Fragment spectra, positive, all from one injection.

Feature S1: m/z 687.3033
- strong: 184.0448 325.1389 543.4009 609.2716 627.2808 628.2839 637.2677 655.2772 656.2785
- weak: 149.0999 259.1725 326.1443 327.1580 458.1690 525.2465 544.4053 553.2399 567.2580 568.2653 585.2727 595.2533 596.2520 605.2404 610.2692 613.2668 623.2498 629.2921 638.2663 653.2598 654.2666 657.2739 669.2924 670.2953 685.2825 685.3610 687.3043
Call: Tentative composition C37H43N4O9+. RT = 3.5 min.
Annotated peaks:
687.3043 C37H43N4O9+ (precursor)
669.2924 C37H41N4O8+ loss of H2O
655.2772 C36H39N4O8+ loss of CH4O
654.2666 C36H38N4O8+•
653.2598 C36H37N4O8+ loss of CH6O
637.2677 C36H37N4O7+ loss of CH6O2
627.2808 C35H39N4O7+ loss of C2H4O2
623.2498 C35H35N4O7+ loss of C2H8O2
613.2668 C34H37N4O7+ loss of C3H6O2
610.2692 C36H38N2O7+•
609.2716 C35H37N4O6+ loss of C2H6O3
605.2404 C35H33N4O6+ loss of C2H10O3
595.2533 C34H35N4O6+ loss of C3H8O3
568.2653 C30H38N3O8+
567.2580 C32H39O9+
325.1389 C15H21N2O6+
184.0448 C4H10NO7+

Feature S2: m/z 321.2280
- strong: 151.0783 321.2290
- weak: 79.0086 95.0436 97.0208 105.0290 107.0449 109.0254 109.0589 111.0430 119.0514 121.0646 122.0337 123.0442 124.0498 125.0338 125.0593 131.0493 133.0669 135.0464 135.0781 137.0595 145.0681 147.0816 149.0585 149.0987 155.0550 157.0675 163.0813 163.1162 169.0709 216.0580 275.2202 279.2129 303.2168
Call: Precursor loses H2O to 303.2168. Low-mass fragments fit 121.0646 C8H9O+. RT = 3.5 min

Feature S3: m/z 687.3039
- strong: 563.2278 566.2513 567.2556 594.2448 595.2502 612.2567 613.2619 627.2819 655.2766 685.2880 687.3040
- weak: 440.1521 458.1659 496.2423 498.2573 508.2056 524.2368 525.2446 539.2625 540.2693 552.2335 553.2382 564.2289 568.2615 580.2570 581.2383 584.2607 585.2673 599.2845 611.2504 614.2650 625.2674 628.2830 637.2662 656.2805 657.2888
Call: Tentative composition C37H43N4O9+. RT = 3.7 min.
Annotated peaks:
687.3040 C37H43N4O9+ (precursor)
655.2766 C36H39N4O8+ loss of CH4O
637.2662 C36H37N4O7+ loss of CH6O2
627.2819 C35H39N4O7+ loss of C2H4O2
612.2567 C34H36N4O7+•
611.2504 C34H35N4O7+ loss of C3H8O2
599.2845 C34H39N4O6+ loss of C3H4O3
594.2448 C31H36N3O9+ loss of C6H7N
585.2673 C30H39N3O9+•
584.2607 C30H38N3O9+
581.2383 C33H33N4O6+
580.2570 C35H36N2O6+•
567.2556 C30H37N3O8+•
563.2278 C32H35O9+
552.2335 C29H34N3O8+
540.2693 C29H38N3O7+
496.2423 C24H36N2O9+•

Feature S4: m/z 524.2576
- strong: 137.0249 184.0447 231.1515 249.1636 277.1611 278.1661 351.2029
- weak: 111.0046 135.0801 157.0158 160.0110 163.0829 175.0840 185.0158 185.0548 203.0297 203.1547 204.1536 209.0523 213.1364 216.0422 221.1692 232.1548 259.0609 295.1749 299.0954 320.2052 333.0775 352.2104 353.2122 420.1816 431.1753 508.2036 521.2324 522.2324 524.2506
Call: Low-mass fragments fit 135.0801 C9H11O+. RT = 2.9 min

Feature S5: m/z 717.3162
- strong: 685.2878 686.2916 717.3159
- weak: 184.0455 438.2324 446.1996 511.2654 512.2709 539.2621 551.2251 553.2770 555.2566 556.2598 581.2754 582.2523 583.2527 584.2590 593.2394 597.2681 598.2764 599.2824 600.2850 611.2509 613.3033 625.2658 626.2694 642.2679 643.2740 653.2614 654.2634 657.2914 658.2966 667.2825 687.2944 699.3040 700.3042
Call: Precursor loses H2O to 699.3040, CH4O to 685.2878. RT = 3.8 min

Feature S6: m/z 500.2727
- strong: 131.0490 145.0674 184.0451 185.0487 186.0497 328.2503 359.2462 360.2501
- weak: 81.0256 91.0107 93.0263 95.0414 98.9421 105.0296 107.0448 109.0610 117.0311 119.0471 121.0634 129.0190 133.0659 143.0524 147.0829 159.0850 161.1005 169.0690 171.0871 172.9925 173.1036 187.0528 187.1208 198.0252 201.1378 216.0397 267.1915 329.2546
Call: Low-mass fragments fit 173.1036 C6H13N4O2+, 171.0871 C6H11N4O2+. RT = 3.2 min

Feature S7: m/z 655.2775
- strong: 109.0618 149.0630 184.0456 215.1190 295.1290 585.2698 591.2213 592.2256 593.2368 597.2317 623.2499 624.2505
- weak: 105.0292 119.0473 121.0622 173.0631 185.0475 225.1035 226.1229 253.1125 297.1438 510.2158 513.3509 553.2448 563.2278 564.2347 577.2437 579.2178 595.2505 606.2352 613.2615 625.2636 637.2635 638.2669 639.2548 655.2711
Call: Tentative composition C36H39N4O8+. RT = 3.5 min

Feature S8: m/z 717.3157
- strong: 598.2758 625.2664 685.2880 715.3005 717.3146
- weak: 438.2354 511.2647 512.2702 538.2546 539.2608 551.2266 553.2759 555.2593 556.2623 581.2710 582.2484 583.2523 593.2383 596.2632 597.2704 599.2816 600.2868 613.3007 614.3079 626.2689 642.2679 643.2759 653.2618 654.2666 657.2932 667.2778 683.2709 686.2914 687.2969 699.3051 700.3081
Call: Precursor loses H2O to 699.3051, CH4O to 685.2880, C2H4O2 to 657.2932. Candidate ion formulas, none certain: C39H49N4O5S2+ (94% of fragment height). RT = 3.8 min

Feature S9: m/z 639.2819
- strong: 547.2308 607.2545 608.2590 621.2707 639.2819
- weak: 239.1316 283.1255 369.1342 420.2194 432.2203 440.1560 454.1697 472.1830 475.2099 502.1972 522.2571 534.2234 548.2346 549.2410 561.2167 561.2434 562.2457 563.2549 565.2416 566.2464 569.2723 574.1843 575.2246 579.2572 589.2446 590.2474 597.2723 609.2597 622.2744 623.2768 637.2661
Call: Tentative composition C36H39N4O7+. Class: Tetrapyrroles and derivatives. RT = 3.7 min.
Annotated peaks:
639.2819 C36H39N4O7+ (precursor)
621.2707 C36H37N4O6+ loss of H2O
607.2545 C35H35N4O6+ loss of CH4O
589.2446 C35H33N4O5+ loss of CH6O2
563.2549 C35H35N2O5+ loss of CH4N2O2
547.2308 C30H33N3O7+•
534.2234 C29H32N3O7+
502.1972 C28H28N3O6+
283.1255 C8H19N4O7+

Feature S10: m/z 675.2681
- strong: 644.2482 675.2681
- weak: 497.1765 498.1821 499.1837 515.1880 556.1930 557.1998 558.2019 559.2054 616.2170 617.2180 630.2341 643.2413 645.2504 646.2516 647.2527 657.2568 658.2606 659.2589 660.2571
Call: Precursor loses H2O to 657.2568, CH4O to 643.2413. RT = 3.0 min

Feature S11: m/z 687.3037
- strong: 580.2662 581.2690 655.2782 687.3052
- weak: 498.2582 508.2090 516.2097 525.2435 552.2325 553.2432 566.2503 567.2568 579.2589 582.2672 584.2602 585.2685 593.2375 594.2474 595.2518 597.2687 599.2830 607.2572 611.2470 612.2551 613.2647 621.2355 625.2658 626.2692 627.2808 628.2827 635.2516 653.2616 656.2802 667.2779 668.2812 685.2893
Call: Tentative composition C37H43N4O9+. This spectrum alone may not be enough to confirm it. RT = 3.7 min.
Annotated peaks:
687.3052 C37H43N4O9+ (precursor)
655.2782 C36H39N4O8+ loss of CH4O
653.2616 C36H37N4O8+ loss of CH6O
635.2516 C36H35N4O7+ loss of CH8O2
627.2808 C35H39N4O7+ loss of C2H4O2
625.2658 C35H37N4O7+ loss of C2H6O2
621.2355 C35H33N4O7+ loss of C2H10O2
613.2647 C34H37N4O7+ loss of C3H6O2
595.2518 C31H37N3O9+•
594.2474 C36H36NO7+ loss of CH7N3O2
584.2602 C30H38N3O9+
582.2672 C30H38N4O8+•
580.2662 C31H38N3O8+
567.2568 C30H37N3O8+•
566.2503 C30H36N3O8+
552.2325 C29H34N3O8+
498.2582 C27H36N3O6+

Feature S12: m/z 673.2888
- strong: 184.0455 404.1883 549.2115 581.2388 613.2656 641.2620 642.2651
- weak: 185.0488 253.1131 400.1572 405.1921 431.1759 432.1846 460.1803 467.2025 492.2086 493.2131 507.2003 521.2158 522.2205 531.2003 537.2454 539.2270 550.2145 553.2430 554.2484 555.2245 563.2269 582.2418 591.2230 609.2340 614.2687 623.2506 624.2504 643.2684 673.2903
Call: C36H41N4O9+; most likely C36H40N4O9 as [M+H]+. No structure assigned. RT = 3.6 min.
Annotated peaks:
673.2903 C36H41N4O9+ (precursor)
641.2620 C35H37N4O8+ loss of CH4O
623.2506 C35H35N4O7+ loss of CH6O2
613.2656 C34H37N4O7+ loss of C2H4O2
609.2340 C34H33N4O7+ loss of C2H8O2
591.2230 C34H31N4O6+ loss of C2H10O3
581.2388 C33H33N4O6+ loss of C3H8O3
563.2269 C32H35O9+
555.2245 C31H31N4O6+
554.2484 C29H36N3O8+
549.2115 C31H33O9+
531.2003 C31H31O8+
507.2003 C29H31O8+
492.2086 C34H26N3O+
467.2025 C22H31N2O9+
404.1883 C28H24N2O+•
184.0455 C4H10NO7+

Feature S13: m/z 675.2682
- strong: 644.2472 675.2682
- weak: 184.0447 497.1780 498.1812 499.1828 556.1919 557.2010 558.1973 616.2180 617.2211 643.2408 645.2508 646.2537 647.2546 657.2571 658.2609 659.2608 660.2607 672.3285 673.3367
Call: Precursor loses H2O to 657.2571, CH4O to 643.2408. RT = 3.0 min

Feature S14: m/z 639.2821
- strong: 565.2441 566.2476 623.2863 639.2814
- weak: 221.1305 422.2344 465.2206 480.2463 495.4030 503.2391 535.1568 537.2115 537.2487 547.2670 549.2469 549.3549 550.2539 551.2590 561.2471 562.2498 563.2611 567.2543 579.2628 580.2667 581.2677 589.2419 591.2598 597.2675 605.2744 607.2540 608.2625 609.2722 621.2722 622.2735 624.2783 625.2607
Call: Tentative composition C36H39N4O7+. A better scan would help confirm this. RT = 3.6 min

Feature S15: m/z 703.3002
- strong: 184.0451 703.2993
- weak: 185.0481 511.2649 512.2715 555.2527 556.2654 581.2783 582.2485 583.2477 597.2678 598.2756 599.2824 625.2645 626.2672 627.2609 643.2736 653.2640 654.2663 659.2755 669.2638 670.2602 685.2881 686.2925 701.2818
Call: Tentative composition C37H43N4O10+. RT = 3.7 min.
Annotated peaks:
703.2993 C37H43N4O10+ (precursor)
685.2881 C37H41N4O9+ loss of H2O
625.2645 C35H37N4O7+ loss of C2H6O3
598.2756 C31H40N3O9+
582.2485 C35H36NO7+
556.2654 C29H38N3O8+
184.0451 C4H10NO7+
Structure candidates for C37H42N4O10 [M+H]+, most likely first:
CCC1c2cc3[nH]c(c(C(=O)C(=O)OC)c4nc(cc5[nH]c(cc(n2)C1C)c(C(C)=O)c5C)C(C)(O)C4(O)CCC(=O)OC)c(C(=O)OC)c3C, p=12%
CCC1(O)c2cc3[nH]c(c(C(=O)C(=O)OC)c4nc(cc5[nH]c(cc(n2)C1(C)O)c(C(C)=O)c5C)C(C)C4CCC(=O)OC)c(C(=O)OC)c3C, p=8%
other, p=80%

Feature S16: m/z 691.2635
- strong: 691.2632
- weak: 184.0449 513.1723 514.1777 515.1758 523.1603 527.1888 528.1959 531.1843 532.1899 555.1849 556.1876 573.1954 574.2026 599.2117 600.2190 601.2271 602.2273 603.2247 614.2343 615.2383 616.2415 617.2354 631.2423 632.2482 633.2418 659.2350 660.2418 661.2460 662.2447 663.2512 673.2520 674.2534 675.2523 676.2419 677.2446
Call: Precursor loses H2O to 673.2520, CH4O to 659.2350. RT = 2.9 min

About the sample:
Source: Pseudo-nitzschia multistriata
Instrument: impact HD
Material: cells (endometabolome)
Project: Pseudo-nitzschia multistriata
